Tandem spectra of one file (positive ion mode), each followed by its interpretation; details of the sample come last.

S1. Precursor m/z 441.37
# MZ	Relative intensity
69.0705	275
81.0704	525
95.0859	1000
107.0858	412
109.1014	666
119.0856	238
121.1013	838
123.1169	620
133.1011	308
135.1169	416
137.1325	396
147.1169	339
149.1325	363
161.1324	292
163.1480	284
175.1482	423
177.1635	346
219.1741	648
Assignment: By mass alone: 163.1480 C12H19+, 137.1325 C10H17+, 119.0856 C9H11+, 109.1014 C8H13+, 107.0858 C8H11+, 95.0859 C7H11+, 81.0704 C6H9+, 69.0705 C5H9+. It comes off at 7.7 min.

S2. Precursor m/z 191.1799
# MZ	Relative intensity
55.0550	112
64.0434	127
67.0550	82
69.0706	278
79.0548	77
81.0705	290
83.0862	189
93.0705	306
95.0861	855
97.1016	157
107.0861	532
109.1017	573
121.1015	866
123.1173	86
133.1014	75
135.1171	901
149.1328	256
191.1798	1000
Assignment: By mass alone: 109.1017 C8H13+, 107.0861 C8H11+, 97.1016 C7H13+, 95.0861 C7H11+, 93.0705 C7H9+, 83.0862 C6H11+, 81.0705 C6H9+, 79.0548 C6H7+, 69.0706 C5H9+, 67.0550 C5H7+, 55.0550 C4H7+. It comes off at 7.6 min.

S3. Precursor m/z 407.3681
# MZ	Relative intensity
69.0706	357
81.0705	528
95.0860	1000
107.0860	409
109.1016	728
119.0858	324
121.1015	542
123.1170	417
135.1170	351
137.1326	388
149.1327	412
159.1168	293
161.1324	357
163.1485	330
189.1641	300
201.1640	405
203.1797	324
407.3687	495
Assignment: By mass alone: 163.1485 C12H19+, 137.1326 C10H17+, 119.0858 C9H11+, 109.1016 C8H13+, 107.0860 C8H11+, 95.0860 C7H11+, 81.0705 C6H9+, 69.0706 C5H9+. It comes off at 7.5 min.

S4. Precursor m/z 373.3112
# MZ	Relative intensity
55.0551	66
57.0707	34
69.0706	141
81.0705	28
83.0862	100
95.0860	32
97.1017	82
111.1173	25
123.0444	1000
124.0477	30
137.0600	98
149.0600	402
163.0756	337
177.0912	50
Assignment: By mass alone: 123.0444 C7H7O2+, 97.1017 C7H13+, 83.0862 C6H11+, 69.0706 C5H9+, 55.0551 C4H7+. It comes off at 7.5 min.

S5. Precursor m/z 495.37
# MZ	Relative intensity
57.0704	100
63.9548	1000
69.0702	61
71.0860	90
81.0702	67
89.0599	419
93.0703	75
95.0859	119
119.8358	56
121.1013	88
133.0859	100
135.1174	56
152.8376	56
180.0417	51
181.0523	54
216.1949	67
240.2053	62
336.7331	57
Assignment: By mass alone: 95.0859 C7H11+, 93.0703 C7H9+, 89.0599 C4H9O2+, 81.0702 C6H9+, 71.0860 C5H11+, 69.0702 C5H9+, 57.0704 C4H9+. Possible markers: 89.0599 (polyethylene glycol unit). It comes off at 7.6 min.

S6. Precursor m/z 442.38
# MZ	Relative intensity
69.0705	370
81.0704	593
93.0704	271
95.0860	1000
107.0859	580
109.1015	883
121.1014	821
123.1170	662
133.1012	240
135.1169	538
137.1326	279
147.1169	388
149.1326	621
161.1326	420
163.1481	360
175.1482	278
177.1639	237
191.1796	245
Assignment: By mass alone: 163.1481 C12H19+, 137.1326 C10H17+, 109.1015 C8H13+, 107.0859 C8H11+, 95.0860 C7H11+, 93.0704 C7H9+, 81.0704 C6H9+, 69.0705 C5H9+. It comes off at 7.7 min.

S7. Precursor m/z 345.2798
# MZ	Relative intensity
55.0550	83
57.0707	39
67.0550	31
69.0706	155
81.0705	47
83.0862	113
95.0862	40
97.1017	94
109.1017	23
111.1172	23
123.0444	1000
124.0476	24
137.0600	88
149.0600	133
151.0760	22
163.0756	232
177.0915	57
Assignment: By mass alone: 123.0444 C7H7O2+, 97.1017 C7H13+, 83.0862 C6H11+, 69.0706 C5H9+, 55.0550 C4H7+. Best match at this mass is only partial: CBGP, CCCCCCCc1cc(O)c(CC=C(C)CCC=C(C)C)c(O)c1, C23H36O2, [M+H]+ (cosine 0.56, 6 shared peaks). It comes off at 7.5 min.

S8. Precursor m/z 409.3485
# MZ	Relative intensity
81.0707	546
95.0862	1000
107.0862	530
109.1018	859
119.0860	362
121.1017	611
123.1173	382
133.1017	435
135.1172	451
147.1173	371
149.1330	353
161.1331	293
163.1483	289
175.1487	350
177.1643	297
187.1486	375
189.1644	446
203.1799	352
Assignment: By mass alone: 163.1483 C12H19+, 119.0860 C9H11+, 109.1018 C8H13+, 107.0862 C8H11+, 95.0862 C7H11+, 81.0707 C6H9+. It comes off at 7.5 min.

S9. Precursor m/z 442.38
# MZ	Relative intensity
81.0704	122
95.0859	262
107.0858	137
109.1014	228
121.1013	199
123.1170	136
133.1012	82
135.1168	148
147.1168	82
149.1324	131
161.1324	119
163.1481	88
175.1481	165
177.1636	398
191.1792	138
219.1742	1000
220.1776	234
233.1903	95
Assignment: By mass alone: 163.1481 C12H19+, 109.1014 C8H13+, 107.0858 C8H11+, 95.0859 C7H11+, 81.0704 C6H9+. It comes off at 7.7 min.

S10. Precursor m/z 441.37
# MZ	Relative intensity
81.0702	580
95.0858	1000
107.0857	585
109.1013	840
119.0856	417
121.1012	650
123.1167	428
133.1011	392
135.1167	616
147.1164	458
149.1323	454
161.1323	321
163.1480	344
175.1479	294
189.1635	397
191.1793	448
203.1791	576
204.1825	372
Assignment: By mass alone: 163.1480 C12H19+, 119.0856 C9H11+, 109.1013 C8H13+, 107.0857 C8H11+, 95.0858 C7H11+, 81.0702 C6H9+. It comes off at 7.6 min.

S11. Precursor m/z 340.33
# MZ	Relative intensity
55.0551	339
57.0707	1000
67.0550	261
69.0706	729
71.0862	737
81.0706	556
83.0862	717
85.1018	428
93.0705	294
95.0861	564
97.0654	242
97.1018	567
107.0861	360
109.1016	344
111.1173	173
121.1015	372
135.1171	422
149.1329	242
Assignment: By mass alone: 111.1173 C8H15+, 109.1016 C8H13+, 107.0861 C8H11+, 97.1018 C7H13+, 97.0654 C6H9O+, 95.0861 C7H11+, 93.0705 C7H9+, 85.1018 C6H13+, 83.0862 C6H11+, 81.0706 C6H9+, 71.0862 C5H11+, 69.0706 C5H9+, 67.0550 C5H7+, 57.0707 C4H9+, 55.0551 C4H7+. It comes off at 7.6 min.

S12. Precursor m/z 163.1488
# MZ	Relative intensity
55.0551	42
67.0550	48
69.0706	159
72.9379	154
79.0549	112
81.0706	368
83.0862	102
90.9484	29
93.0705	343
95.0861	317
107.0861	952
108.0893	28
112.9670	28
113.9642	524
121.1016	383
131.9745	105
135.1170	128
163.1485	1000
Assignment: By mass alone: 107.0861 C8H11+, 95.0861 C7H11+, 93.0705 C7H9+, 83.0862 C6H11+, 81.0706 C6H9+, 79.0549 C6H7+, 69.0706 C5H9+, 67.0550 C5H7+. It comes off at 7.6 min.

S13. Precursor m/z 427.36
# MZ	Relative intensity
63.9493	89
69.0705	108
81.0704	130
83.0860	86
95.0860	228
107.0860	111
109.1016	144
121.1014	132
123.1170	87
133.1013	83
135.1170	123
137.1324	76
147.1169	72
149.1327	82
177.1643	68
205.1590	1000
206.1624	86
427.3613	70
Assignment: By mass alone: 137.1324 C10H17+, 109.1016 C8H13+, 107.0860 C8H11+, 95.0860 C7H11+, 83.0860 C6H11+, 81.0704 C6H9+, 69.0705 C5H9+. It comes off at 7.7 min.

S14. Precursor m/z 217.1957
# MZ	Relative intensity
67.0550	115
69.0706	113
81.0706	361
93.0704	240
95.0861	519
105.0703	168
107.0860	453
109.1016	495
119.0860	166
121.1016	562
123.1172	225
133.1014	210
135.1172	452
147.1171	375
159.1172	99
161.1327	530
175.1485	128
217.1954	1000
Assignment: Possibly a dimer of the ion at 109.1016. By mass alone: 119.0860 C9H11+, 109.1016 C8H13+, 107.0860 C8H11+, 105.0703 C8H9+, 95.0861 C7H11+, 93.0704 C7H9+, 81.0706 C6H9+, 69.0706 C5H9+, 67.0550 C5H7+. It comes off at 7.6 min.

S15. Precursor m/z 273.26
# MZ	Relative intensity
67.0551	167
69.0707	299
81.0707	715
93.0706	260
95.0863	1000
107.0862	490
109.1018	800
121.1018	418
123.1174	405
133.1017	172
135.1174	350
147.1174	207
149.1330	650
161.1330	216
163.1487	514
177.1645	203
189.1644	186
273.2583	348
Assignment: By mass alone: 163.1487 C12H19+, 109.1018 C8H13+, 107.0862 C8H11+, 95.0863 C7H11+, 93.0706 C7H9+, 81.0707 C6H9+, 69.0707 C5H9+, 67.0551 C5H7+. It comes off at 7.6 min.

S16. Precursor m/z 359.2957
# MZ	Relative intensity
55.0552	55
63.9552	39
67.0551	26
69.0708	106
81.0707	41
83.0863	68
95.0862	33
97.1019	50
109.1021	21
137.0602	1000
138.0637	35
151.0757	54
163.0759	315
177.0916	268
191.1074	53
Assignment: By mass alone: 83.0863 C6H11+, 69.0708 C5H9+. It comes off at 7.5 min.

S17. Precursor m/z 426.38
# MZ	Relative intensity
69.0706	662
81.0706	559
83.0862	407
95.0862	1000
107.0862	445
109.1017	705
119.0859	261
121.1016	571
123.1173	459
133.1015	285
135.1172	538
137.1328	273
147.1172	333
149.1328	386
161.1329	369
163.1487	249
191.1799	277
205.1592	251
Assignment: By mass alone: 163.1487 C12H19+, 137.1328 C10H17+, 119.0859 C9H11+, 109.1017 C8H13+, 107.0862 C8H11+, 95.0862 C7H11+, 83.0862 C6H11+, 81.0706 C6H9+, 69.0706 C5H9+. It comes off at 7.6 min.

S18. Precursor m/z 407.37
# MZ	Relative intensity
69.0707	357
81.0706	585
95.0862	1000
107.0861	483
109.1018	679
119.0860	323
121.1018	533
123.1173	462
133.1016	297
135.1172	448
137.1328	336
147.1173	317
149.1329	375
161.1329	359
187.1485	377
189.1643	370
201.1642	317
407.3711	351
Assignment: By mass alone: 137.1328 C10H17+, 119.0860 C9H11+, 109.1018 C8H13+, 107.0861 C8H11+, 95.0862 C7H11+, 81.0706 C6H9+, 69.0707 C5H9+. It comes off at 7.6 min.

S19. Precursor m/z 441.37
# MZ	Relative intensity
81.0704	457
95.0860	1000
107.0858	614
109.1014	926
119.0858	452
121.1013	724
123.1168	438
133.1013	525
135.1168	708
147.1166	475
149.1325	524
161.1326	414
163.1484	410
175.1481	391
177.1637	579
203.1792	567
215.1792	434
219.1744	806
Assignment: By mass alone: 163.1484 C12H19+, 119.0858 C9H11+, 109.1014 C8H13+, 107.0858 C8H11+, 95.0860 C7H11+, 81.0704 C6H9+. It comes off at 7.7 min.

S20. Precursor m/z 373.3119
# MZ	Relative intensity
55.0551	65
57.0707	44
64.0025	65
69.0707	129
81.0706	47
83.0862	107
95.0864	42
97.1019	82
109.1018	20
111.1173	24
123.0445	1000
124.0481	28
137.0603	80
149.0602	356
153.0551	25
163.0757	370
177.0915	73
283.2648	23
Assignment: By mass alone: 123.0445 C7H7O2+, 97.1019 C7H13+, 83.0862 C6H11+, 69.0707 C5H9+, 55.0551 C4H7+. It comes off at 7.5 min.

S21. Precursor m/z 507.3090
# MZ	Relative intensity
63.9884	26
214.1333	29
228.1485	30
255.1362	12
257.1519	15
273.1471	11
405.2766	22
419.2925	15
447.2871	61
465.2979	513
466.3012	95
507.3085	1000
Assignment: Unassigned. It comes off at 7.6 min.

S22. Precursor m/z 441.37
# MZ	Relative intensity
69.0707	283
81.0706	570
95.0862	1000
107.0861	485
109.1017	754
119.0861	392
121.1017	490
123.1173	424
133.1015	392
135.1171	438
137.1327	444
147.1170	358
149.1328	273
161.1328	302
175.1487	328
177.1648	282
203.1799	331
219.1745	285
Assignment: By mass alone: 137.1327 C10H17+, 119.0861 C9H11+, 109.1017 C8H13+, 107.0861 C8H11+, 95.0862 C7H11+, 81.0706 C6H9+, 69.0707 C5H9+. It comes off at 7.6 min.

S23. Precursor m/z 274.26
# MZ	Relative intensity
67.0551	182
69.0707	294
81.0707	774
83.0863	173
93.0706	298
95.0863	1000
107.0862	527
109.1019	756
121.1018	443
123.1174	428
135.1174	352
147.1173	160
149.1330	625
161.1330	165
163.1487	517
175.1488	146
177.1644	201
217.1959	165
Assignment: By mass alone: 69.0707 C5H9+, 67.0551 C5H7+. It comes off at 7.6 min.

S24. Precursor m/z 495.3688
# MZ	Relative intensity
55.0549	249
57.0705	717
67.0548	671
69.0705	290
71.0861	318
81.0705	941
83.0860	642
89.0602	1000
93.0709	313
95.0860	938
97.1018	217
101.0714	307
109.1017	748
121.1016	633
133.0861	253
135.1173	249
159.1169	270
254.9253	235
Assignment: By mass alone: 109.1017 C8H13+, 101.0714 C4H9N2O+, 97.1018 C7H13+, 95.0860 C7H11+, 93.0709 C7H9+, 89.0602 C4H9O2+, 83.0860 C6H11+, 81.0705 C6H9+, 71.0861 C5H11+, 69.0705 C5H9+, 67.0548 C5H7+, 57.0705 C4H9+, 55.0549 C4H7+. Possible markers: 89.0602 (polyethylene glycol unit). It comes off at 7.7 min.

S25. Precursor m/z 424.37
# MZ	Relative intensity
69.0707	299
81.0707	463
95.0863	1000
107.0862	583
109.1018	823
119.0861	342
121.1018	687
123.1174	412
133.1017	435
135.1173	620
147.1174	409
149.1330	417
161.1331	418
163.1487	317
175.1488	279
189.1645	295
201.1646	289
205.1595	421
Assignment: By mass alone: 163.1487 C12H19+, 119.0861 C9H11+, 109.1018 C8H13+, 107.0862 C8H11+, 95.0863 C7H11+, 81.0707 C6H9+, 69.0707 C5H9+. It comes off at 7.6 min.

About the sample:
Organism: Euphorbiaceae
Acquired on: Q-Exactive Plus
Study design: A collection of crude ethyl acetate extracts from New Caledonian Euphorbiaceae plant species, profiled by untargeted LC-MS/MS for natural product discovery and molecular networking. Each run is a different plant sample, so there is no designed comparison between conditions.
Preparation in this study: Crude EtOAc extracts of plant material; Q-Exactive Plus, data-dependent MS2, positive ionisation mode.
This injection: extract: ethyl acetate; material: plant crude extract; setting: New Caledonia; method: Q-Exactive Plus, ddMS2, positive mode
Dataset: New Caledonian Euphorbiaceae part1
Keywords: euphorbiaceae, new-caledonia
